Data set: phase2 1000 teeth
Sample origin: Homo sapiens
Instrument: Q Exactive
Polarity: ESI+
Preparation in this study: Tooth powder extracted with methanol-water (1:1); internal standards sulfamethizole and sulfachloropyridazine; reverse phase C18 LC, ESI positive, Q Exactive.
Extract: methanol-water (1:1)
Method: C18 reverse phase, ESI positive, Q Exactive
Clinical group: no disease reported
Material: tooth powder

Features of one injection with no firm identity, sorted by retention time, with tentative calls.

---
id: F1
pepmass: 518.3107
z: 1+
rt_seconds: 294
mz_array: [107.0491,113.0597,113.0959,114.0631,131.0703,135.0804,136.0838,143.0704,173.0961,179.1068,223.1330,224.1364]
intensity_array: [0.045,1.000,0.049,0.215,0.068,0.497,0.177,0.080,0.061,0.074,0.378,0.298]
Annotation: Low-mass fragments fit 143.0704 C7H11O3+, 135.0804 C9H11O+, 131.0703 C6H11O3+, 113.0597 C6H9O2+. No formula scored well. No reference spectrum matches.

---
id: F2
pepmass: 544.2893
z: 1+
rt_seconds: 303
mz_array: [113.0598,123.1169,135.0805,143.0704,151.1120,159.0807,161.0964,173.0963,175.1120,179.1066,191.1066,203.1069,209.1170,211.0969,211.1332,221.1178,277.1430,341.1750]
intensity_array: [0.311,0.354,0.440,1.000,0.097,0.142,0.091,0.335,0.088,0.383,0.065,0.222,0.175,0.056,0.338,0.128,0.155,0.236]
label: ["C6H9O2+","C9H15+","C9H11O+","C7H11O3+","C10H15O+","C11H11O+","C11H13O+","C12H13O+","C12H15O+","C11H15O2+","C12H15O2+","C13H15O2+","C12H17O3+","C11H15O4+","C12H19O3+","C13H17O3+","C16H21O4+","C21H25O4+"]
Annotation: Ion C30H42NO8+, likely [M+NH4]+ of C30H38O8; structure open. Likely class: Benzene and substituted derivatives. A better scan would help confirm this.
Chance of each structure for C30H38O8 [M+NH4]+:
  C=C(C)C(=O)OCC(O)COc1ccc(C(C)(C)c2ccc(OCC(O)COC(=O)C(=C)CC)cc2)cc1 (in silico): 10%
  none of these: 90%

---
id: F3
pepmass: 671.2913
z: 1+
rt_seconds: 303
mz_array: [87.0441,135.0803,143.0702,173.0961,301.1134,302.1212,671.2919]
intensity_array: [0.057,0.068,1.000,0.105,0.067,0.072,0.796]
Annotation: Candidate ion formulas, none certain: C32H47O15+ (score 0.83, explains 96%). Top candidate: [M+H]+ of C32H46O15. If C32H47O15+: fragments: 301.1134 C10H21O10+, 173.0961 C12H13O+, 143.0702 C7H11O3+, 135.0803 C9H11O+, 87.0441 C4H7O2+. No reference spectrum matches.
